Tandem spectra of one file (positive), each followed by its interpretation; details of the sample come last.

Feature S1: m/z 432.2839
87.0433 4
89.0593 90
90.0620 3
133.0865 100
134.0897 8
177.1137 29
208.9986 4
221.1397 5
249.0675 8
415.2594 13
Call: [M+NH4]+ of C18H38O10, probably Nonaethylene glycol, OCCOCCOCCOCCOCCOCCOCCOCCOCCO. Class: Organooxygen compounds. It comes off at 180 s.
Annotated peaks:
  221.1397: C10H21O5+ from *CCOCCOCCOCCOCCO
  177.1137: C8H17O4+ from *CCOCCOCCOCCO
  133.0865: C6H13O3+ from *CCOCCOCCO
  89.0593: C4H9O2+ from *CCOCCO
Chance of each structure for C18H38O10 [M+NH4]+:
  Nonaethylene glycol, OCCOCCOCCOCCOCCOCCOCCOCCOCCO (85%)
  none of these (15%)

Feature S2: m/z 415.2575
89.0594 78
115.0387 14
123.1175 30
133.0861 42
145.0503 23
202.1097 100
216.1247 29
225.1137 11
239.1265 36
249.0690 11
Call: Ion formula probably C18H39O10+. It comes off at 180 s.
Annotated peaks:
  225.1137: C12H17O4+ (C6H22O6 lost)
  145.0503: C6H9O4+
  133.0861: C6H13O3+
  123.1175: C9H15+
  115.0387: C5H7O3+
  89.0594: C4H9O2+

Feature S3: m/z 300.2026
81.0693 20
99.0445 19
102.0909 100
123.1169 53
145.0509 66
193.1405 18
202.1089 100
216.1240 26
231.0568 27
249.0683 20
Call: Reads as magnesium adduct ion (MgC12H31NO4Na+). It comes off at 180 s.

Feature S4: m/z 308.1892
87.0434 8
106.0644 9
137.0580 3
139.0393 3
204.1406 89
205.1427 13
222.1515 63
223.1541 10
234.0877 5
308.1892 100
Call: C17H26NO4+; most likely C17H25NO4 as [M+H]+. No structure assigned. This scan alone may not settle the call. It comes off at 182 s.
Annotated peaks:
  308.1892: C17H26NO4+ (precursor)
  222.1515: C13H20NO2+ (C4H6O2 lost)
  204.1406: C13H18NO+ (C4H8O3 lost)
  87.0434: C4H7O2+
Chance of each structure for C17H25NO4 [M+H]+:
  O=C(O)CCCCCCCC1NCCc2cc(O)c(O)cc21 (35%)
  NCC1OC(C2CCCOCCC2)Cc2c1ccc(O)c2O (5%)
  CCC1CCCC(C2Cc3c(ccc(O)c3O)C(CN)O2)O1 (4%)
  NCC1OC(C2CCCC(CO)C2)Cc2c1ccc(O)c2O (3%)
  none of these (53%)

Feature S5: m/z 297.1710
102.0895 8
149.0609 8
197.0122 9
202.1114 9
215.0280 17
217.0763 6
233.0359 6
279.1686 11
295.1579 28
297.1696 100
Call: No confident formula. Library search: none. It comes off at 184 s.

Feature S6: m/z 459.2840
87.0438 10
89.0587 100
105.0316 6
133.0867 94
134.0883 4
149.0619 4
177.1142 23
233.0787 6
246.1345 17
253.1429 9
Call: Ion formula probably C20H43O11+. This scan alone may not settle the call. It comes off at 187 s.
Annotated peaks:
  177.1142: C8H17O4+
  133.0867: C6H13O3+
  87.0438: C4H7O2+

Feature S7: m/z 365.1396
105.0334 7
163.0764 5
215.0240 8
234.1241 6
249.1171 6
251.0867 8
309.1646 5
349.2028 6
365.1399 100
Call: Ion formula probably C20H22NaO5+. This scan alone may not settle the call. It comes off at 187 s.

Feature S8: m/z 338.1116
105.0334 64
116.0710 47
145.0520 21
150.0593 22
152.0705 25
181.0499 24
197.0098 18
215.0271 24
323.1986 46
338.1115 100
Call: By mass alone: 116.0710 C5H10NO2+. No confident formula. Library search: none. It comes off at 190 s.

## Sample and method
Sample origin: Homo sapiens
MS platform: maXis
Preparation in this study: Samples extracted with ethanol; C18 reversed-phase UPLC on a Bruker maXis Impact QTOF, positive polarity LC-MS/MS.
Method: C18 RP-UPLC maXis Impact positive mode
Material: feces
Clinical group: healthy late preterm infant
